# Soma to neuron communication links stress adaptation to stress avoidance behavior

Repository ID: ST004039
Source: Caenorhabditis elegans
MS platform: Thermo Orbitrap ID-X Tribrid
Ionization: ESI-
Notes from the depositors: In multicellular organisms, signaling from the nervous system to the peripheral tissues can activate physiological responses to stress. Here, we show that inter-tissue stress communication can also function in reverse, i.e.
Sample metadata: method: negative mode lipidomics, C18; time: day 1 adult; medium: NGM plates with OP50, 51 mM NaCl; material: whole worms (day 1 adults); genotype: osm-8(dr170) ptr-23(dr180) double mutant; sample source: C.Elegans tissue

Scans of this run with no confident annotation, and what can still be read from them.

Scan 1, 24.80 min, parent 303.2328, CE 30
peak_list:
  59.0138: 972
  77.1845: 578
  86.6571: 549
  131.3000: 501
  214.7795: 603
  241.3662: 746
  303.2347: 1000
The ion is C20H31O2-. This scan alone may not settle the call. Some main peaks are unassigned, so the spectrum may be mixed. The spectrum may be mixed.

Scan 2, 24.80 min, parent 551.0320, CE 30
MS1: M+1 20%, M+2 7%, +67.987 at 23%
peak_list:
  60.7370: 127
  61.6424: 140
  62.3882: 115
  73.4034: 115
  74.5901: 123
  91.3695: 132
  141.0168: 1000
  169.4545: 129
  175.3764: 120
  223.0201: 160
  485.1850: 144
Likely salt cluster ion: C14H21O14Na6-. This scan alone may not settle the call. Confidence 0.74.

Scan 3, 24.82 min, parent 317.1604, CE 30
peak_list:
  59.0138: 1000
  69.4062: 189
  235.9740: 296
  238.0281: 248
Ion formula probably C15H25O7-. Confidence 0.64. The spectrum may be mixed.
Peak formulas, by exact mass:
- 59.0138 C2H3O2-

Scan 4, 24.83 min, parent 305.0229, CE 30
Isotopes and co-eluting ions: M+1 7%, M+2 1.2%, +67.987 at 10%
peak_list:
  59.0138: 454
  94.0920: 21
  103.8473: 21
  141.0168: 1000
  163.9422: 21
Likely salt cluster ion: C8H12O8Na3-. This scan alone may not settle the call. Confidence 0.94.

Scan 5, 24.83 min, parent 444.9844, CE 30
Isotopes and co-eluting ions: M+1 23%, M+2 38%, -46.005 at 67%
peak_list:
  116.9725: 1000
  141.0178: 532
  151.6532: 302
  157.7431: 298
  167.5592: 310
Reads as inorganic or metal-containing ion. Confidence 0.80.

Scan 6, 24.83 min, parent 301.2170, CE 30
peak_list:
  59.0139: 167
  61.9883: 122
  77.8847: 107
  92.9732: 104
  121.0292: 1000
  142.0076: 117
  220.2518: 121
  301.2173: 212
The ion is C20H29O2-. This scan alone may not settle the call. Confidence 0.97. The spectrum may be mixed.
Peak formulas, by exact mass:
- 59.0139 C2H3O2-
- 121.0292 C7H5O2-
- 301.2173 C20H29O2- precursor

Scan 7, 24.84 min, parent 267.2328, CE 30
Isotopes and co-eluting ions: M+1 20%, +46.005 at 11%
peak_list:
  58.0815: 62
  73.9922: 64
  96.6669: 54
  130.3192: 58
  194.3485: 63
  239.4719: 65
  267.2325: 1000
Ion formula probably C17H31O2-. This scan alone may not settle the call.

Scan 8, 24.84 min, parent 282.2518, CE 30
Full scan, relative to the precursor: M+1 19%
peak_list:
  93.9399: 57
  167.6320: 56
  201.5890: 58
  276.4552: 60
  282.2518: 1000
Ion formula probably C18H33O2-. The selected precursor is its M+1 isotope peak.
